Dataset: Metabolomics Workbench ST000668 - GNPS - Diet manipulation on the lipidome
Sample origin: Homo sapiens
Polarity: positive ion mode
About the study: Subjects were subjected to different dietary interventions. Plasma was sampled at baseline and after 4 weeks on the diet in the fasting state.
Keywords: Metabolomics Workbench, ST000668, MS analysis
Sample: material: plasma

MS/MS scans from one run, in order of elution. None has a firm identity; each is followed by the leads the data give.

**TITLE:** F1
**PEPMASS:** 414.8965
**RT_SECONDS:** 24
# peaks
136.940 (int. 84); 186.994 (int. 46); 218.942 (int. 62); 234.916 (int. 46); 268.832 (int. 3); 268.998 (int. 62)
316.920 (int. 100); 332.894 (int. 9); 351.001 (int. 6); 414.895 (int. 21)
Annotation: Likely inorganic or metal-containing ion.

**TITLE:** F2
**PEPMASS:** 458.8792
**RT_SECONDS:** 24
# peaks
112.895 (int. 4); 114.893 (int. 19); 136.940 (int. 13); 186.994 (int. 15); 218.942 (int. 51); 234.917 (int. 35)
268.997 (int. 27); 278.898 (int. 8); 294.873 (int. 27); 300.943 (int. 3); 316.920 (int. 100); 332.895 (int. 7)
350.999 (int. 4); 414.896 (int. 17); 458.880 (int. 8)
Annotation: Likely inorganic or metal-containing ion. A better scan would help confirm this.

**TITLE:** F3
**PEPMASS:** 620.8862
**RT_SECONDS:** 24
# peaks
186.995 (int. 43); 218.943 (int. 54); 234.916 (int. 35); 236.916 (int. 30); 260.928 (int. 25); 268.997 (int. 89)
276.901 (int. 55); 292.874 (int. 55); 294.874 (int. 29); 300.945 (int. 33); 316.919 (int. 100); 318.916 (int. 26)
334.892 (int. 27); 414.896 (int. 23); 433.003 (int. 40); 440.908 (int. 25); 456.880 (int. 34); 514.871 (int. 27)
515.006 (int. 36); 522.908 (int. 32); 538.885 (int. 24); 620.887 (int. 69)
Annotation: Likely inorganic or metal-containing ion.

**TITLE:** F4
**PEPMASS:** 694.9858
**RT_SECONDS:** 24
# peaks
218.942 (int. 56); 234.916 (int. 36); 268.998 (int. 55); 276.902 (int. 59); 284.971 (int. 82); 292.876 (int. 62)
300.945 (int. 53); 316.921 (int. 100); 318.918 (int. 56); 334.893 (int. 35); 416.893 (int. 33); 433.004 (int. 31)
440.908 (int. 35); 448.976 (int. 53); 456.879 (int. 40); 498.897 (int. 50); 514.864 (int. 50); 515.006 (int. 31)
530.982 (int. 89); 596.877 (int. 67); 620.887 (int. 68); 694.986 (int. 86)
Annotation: Likely inorganic or metal-containing ion.

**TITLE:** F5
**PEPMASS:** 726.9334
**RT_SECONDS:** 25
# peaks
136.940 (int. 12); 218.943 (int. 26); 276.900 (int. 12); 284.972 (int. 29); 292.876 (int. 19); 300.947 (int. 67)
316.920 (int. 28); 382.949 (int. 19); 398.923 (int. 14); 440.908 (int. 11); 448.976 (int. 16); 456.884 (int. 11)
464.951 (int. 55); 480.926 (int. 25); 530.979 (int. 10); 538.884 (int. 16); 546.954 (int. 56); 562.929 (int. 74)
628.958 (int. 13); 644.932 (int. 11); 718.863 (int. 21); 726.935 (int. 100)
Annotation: Reads as salt cluster ion (C14H24O18PNa6K2+).

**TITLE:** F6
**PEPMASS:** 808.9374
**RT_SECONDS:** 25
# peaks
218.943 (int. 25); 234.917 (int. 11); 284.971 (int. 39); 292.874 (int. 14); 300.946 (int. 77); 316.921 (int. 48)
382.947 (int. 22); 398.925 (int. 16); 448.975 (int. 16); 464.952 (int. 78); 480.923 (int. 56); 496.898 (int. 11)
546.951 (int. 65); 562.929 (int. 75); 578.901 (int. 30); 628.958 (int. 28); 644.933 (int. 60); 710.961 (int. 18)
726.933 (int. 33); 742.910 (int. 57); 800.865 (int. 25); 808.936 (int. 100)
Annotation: Reads as salt cluster ion (C16H27O20PNa7K2+).

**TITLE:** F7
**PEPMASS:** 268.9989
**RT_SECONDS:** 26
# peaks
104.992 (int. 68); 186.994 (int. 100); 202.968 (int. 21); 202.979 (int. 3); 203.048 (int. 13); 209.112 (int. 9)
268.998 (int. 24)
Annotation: Reads as salt cluster ion (C6H9O6Na4+).

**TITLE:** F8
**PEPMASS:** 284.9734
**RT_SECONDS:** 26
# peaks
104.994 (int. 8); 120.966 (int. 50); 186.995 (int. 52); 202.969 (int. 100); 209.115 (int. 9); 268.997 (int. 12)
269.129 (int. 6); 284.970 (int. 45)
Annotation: Reads as salt cluster ion (C6H9O6Na3K+).

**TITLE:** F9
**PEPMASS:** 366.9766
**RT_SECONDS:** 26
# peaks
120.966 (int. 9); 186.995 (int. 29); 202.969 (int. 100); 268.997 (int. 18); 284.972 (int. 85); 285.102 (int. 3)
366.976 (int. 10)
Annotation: Likely inorganic or metal-containing ion.

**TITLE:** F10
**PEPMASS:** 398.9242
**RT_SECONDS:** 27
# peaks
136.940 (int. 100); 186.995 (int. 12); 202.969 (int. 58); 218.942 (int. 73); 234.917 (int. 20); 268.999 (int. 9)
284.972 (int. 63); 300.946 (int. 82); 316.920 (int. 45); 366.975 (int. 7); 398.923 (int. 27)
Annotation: Likely inorganic or metal-containing ion.

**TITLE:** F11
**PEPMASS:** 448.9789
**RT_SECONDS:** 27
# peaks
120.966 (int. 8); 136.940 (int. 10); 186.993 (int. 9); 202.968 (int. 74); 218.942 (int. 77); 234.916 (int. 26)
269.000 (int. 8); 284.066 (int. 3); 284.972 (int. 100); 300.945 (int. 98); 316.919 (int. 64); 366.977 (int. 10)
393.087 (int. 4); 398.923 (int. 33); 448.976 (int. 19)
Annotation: Likely inorganic or metal-containing ion.

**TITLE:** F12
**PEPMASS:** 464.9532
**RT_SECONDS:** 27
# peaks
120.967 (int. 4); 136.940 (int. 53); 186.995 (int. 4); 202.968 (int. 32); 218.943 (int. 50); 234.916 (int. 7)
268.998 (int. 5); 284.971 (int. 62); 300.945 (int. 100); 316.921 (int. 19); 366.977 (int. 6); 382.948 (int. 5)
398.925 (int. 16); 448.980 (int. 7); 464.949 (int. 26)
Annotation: Likely inorganic or metal-containing ion.

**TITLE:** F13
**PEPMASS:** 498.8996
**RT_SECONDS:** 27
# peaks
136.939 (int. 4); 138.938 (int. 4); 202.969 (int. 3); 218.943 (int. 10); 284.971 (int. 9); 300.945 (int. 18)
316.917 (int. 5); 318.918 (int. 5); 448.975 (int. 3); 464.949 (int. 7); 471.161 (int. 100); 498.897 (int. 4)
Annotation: Likely inorganic or metal-containing ion. A better scan would help confirm this.

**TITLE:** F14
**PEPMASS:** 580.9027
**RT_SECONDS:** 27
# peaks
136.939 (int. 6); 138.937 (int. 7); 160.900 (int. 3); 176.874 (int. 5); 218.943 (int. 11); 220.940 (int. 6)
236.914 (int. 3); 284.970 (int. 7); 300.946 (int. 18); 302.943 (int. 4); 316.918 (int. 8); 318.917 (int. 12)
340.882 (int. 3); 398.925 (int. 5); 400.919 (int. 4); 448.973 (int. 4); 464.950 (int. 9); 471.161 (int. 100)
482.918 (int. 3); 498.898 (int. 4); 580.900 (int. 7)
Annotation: Likely inorganic or metal-containing ion.

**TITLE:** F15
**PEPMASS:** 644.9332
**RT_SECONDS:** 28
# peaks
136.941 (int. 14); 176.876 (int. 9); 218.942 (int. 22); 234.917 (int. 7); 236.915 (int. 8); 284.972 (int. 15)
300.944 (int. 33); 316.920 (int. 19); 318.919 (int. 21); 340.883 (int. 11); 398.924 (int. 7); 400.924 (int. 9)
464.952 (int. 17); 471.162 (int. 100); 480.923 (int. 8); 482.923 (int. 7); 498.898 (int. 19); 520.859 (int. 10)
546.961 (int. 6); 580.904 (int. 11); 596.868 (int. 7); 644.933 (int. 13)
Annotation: Likely inorganic or metal-containing ion. A better scan would help confirm this.
